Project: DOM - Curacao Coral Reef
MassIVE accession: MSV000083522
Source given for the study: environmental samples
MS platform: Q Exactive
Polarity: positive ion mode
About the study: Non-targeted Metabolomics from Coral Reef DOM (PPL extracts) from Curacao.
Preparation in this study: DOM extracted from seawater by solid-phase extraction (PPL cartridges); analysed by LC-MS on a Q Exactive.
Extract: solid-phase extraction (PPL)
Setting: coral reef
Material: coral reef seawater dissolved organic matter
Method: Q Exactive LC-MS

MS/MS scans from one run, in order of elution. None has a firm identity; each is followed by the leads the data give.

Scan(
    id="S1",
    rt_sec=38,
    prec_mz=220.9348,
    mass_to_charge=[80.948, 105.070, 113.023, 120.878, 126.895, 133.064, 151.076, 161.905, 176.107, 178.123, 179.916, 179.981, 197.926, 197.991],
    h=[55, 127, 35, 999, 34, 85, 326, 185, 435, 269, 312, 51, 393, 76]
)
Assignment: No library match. No confident formula.

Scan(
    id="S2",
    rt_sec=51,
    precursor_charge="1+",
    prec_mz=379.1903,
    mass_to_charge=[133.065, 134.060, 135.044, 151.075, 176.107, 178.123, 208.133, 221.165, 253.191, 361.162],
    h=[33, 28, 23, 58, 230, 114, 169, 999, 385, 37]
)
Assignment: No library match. Ranked ion formulas (unconfirmed): C16H31N2O6S+ 0.54. The first would be C16H30N2O6S as [M+H]+. Assuming C16H31N2O6S+: fragment formulas: 253.191 C14H25N2O2+, 221.165 C13H21N2O+, 208.133 C12H18NO2+, 178.123 C11H16NO+, 176.107 C11H14NO+, 151.075 C9H11O2+.

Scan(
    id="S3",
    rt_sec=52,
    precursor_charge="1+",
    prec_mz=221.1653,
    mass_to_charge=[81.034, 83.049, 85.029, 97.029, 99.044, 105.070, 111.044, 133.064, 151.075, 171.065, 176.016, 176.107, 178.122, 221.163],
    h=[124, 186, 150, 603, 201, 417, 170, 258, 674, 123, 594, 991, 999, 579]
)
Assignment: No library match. No confident formula. Mass differences fit C2H7N to 176.107. By mass alone: 105.070 C8H9+, 83.049 C5H7O+, 81.034 C5H5O+.

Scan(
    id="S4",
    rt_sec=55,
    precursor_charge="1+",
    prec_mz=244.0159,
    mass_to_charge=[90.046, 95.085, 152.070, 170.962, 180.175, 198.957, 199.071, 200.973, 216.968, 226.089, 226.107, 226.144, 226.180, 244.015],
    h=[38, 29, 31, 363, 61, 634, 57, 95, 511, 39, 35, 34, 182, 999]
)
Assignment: Reads as inorganic or metal-containing ion.

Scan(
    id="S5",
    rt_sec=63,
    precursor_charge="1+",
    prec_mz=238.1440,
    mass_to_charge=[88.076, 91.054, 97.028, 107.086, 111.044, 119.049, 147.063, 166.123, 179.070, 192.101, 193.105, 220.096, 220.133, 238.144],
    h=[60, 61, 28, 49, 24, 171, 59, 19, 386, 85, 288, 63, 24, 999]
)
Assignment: Tentative composition C13H20NO3+.
Assigned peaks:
  m/z 88.076 C4H10NO+ (C9H10O2 lost)
  m/z 91.054 C7H7+ (C6H13NO3 lost)
  m/z 97.028 C5H5O2+ (C8H15NO lost)
  m/z 107.086 C8H11+ (C5H9NO3 lost)
  m/z 111.044 C6H7O2+ (C7H13NO lost)
  m/z 119.049 C8H7O+ (C5H13NO2 lost)
  m/z 166.123 C10H16NO+ (C3H4O2 lost)
  m/z 179.070 C10H11O3+ (C3H9N lost)
  m/z 192.101 C11H14NO2+ (C2H6O lost)
  m/z 220.133 C13H18NO2+ (H2O lost)
  m/z 238.144 precursor

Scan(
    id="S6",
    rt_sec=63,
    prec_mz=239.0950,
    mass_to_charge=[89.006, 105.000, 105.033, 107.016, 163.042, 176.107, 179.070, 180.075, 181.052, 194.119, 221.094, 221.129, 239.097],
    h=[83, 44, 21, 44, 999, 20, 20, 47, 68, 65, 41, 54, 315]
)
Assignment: Tentative composition C9H19O5S+.
Assigned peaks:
  m/z 89.006 C3H5OS+ (C6H14O4 lost)
  m/z 105.000 C3H5O2S+ (C6H14O3 lost)
  m/z 107.016 C3H7O2S+ (C6H12O3 lost)
  m/z 163.042 C6H11O3S+ (C3H8O2 lost)
  m/z 181.052 C6H13O4S+ (C3H6O lost)
  m/z 239.097 precursor

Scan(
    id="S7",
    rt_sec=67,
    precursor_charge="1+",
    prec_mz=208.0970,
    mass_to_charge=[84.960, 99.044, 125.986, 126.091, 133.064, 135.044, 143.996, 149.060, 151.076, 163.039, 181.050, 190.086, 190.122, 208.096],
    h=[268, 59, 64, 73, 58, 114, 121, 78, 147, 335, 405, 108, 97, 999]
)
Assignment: The ion is C11H14NO3+.
Assigned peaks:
  m/z 99.044 C5H7O2+ (C6H7NO lost)
  m/z 126.091 C7H12NO+ (C4H2O2 lost)
  m/z 133.064 C9H9O+ (C2H5NO2 lost)
  m/z 135.044 C8H7O2+ (C3H7NO lost)
  m/z 149.060 C9H9O2+ (C2H5NO lost)
  m/z 151.076 C9H11O2+ (C2H3NO lost)
  m/z 163.039 C9H7O3+ (C2H7N lost)
  m/z 190.086 C11H12NO2+ (H2O lost)
  m/z 208.096 precursor

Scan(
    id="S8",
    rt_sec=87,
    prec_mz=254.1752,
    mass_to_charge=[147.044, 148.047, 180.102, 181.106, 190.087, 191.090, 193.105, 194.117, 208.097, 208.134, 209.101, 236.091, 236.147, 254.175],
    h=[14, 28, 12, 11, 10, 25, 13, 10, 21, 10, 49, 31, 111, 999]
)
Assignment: Tentative composition C14H24NO3+. A better scan would help confirm this.

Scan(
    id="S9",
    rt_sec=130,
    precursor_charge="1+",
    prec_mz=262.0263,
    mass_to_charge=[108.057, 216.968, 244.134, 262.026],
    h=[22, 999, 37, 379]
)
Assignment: Reads as inorganic or metal-containing ion.

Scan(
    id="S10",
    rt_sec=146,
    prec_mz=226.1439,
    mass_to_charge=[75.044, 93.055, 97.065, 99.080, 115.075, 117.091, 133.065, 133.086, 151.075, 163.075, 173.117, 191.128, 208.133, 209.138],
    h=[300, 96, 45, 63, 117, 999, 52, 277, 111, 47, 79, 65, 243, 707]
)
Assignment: Ion C12H20NO3+, likely [M+H]+ of C12H19NO3; structure open.
Assigned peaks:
  m/z 75.044 C3H7O2+ (C9H13NO lost)
  m/z 93.055 C3H9O3+ (C9H11N lost)
  m/z 97.065 C6H9O+ (C6H11NO2 lost)
  m/z 99.080 C6H11O+ (C6H9NO2 lost)
  m/z 115.075 C6H11O2+ (C6H9NO lost)
  m/z 117.091 C6H13O2+ (C6H7NO lost)
  m/z 133.065 C9H9O+ (C3H11NO2 lost)
  m/z 151.075 C9H11O2+ (C3H9NO lost)
  m/z 163.075 C10H11O2+ (C2H9NO lost)
  m/z 173.117 C9H17O3+ (C3H3N lost)
  m/z 208.133 C12H18NO2+ (H2O lost)

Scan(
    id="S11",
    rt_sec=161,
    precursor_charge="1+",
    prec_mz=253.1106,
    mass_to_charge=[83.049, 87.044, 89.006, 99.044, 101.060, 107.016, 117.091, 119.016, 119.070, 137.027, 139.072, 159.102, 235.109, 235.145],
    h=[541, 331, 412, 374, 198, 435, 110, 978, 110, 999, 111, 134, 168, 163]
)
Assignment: Tentative composition C10H21O5S+.
Assigned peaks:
  m/z 83.049 C5H7O+ (C5H14O4S lost)
  m/z 87.044 C4H7O2+ (C6H14O3S lost)
  m/z 89.006 C3H5OS+ (C7H16O4 lost)
  m/z 99.044 C5H7O2+ (C5H14O3S lost)
  m/z 101.060 C5H9O2+ (C5H12O3S lost)
  m/z 107.016 C3H7O2S+ (C7H14O3 lost)
  m/z 117.091 C6H13O2+ (C4H8O3S lost)
  m/z 119.016 C4H7O2S+ (C6H14O3 lost)
  m/z 119.070 C5H11O3+ (C5H10O2S lost)
  m/z 137.027 C4H9O3S+ (C6H12O2 lost)
  m/z 159.102 C8H15O3+ (C2H6O2S lost)

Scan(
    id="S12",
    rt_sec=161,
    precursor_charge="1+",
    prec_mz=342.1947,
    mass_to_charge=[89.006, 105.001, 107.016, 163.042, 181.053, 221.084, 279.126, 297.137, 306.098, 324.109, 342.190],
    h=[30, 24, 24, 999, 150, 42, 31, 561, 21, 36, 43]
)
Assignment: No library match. Ranked ion formulas (unconfirmed): C14H32NO6S+ 0.19. Mass differences fit C2H7N to 297.137.

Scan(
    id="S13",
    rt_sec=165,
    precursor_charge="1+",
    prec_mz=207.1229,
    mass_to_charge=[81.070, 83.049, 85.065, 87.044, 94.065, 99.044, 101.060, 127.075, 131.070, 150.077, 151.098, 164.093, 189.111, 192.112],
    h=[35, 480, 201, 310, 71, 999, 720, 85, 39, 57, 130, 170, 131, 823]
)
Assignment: Ion C9H19O5+, likely [M+H]+ of C9H18O5; structure open.
Assigned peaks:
  m/z 83.049 C5H7O+ (C4H12O4 lost)
  m/z 85.065 C5H9O+ (C4H10O4 lost)
  m/z 87.044 C4H7O2+ (C5H12O3 lost)
  m/z 99.044 C5H7O2+ (C4H12O3 lost)
  m/z 101.060 C5H9O2+ (C4H10O3 lost)
  m/z 127.075 C7H11O2+ (C2H8O3 lost)

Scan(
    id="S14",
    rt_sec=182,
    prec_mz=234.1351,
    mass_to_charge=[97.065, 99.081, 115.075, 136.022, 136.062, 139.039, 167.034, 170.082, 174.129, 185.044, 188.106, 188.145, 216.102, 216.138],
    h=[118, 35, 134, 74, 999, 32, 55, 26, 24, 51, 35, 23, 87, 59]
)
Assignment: Tentative composition C11H16N5O+.
Assigned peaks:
  m/z 97.065 C6H9O+ (C5H7N5 lost)
  m/z 136.062 C5H6N5+ (C6H10O lost)

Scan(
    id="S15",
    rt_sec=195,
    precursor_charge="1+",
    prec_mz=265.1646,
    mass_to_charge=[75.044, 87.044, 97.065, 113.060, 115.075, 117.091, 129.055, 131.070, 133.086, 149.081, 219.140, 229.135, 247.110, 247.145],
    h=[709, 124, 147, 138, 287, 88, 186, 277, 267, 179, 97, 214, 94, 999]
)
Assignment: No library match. No confident formula. By mass alone: 149.081 C6H13O4+, 133.086 C6H13O3+, 131.070 C6H11O3+, 117.091 C6H13O2+, 115.075 C6H11O2+, 87.044 C4H7O2+, 75.044 C3H7O2+. Often a marker: 133.086 (polyethylene glycol unit); isomers are possible.
